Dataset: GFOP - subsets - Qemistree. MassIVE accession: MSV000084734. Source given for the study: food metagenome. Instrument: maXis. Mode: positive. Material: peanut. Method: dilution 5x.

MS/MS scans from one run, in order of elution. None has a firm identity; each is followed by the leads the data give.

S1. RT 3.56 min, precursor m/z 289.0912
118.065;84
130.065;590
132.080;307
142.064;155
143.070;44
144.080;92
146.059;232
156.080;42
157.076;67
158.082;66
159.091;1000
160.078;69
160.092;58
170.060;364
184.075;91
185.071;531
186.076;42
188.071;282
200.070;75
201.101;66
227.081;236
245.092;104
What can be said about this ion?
Reads as calcium adduct ion (CaC7H20N3O5Na+). Estimated probability 0.50.

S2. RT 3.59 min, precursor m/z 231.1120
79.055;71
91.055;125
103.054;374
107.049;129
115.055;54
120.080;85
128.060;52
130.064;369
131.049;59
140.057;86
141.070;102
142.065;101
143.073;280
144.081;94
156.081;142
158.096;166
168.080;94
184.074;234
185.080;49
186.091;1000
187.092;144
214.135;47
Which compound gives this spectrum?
Ion formula probably C13H15N2O2+. Estimated probability 0.57.
Assigned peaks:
186.091 C12H12NO+ (CH3NO lost)
168.080 C12H10N+ (CH5NO2 lost)
158.096 C11H12N+ (C2H3NO2 lost)
156.081 C11H10N+ (C2H5NO2 lost)
144.081 C10H10N+ (C3H5NO2 lost)
143.073 C10H9N+•
142.065 C10H8N+ (C3H7NO2 lost)
141.070 C11H9+ (C2H6N2O2 lost)
131.049 C9H7O+ (C4H8N2O lost)
120.080 C8H10N+ (C5H5NO2 lost)
115.055 C9H7+ (C4H8N2O2 lost)
107.049 C7H7O+ (C6H8N2O lost)
103.054 C8H7+ (C5H8N2O2 lost)
91.055 C7H7+ (C6H8N2O2 lost)
79.055 C6H7+ (C7H8N2O2 lost)

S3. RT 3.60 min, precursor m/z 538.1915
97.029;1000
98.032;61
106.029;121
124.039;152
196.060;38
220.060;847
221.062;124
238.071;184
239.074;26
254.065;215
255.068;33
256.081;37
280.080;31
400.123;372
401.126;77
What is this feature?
Tentatively O=C(OCC1(O)COC(OC2C(Oc3ccc(CCO)cc3)OC(CO)C(O)C2O)C1O)c1cccnc1 or a related isomer (C25H31NO12, [M+H]+). Estimated probability 0.56.
Chance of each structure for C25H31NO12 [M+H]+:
O=C(OCC1(O)COC(OC2C(Oc3ccc(CCO)cc3)OC(CO)C(O)C2O)C1O)c1cccnc1: 0.56
O=C(OCC1(O)COC(OC2C(Oc3ccc(CCO)cc3)OC(CO)C(O)C2O)C1O)c1ccccn1: 0.08
something else: 0.36
Assigned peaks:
400.123 C17H22NO10+ (C8H10O2 lost)
254.065 C11H12NO6+
238.071 C11H12NO5+
220.060 C11H10NO4+
124.039 C6H6NO2+
106.029 C6H4NO+
97.029 C5H5O2+
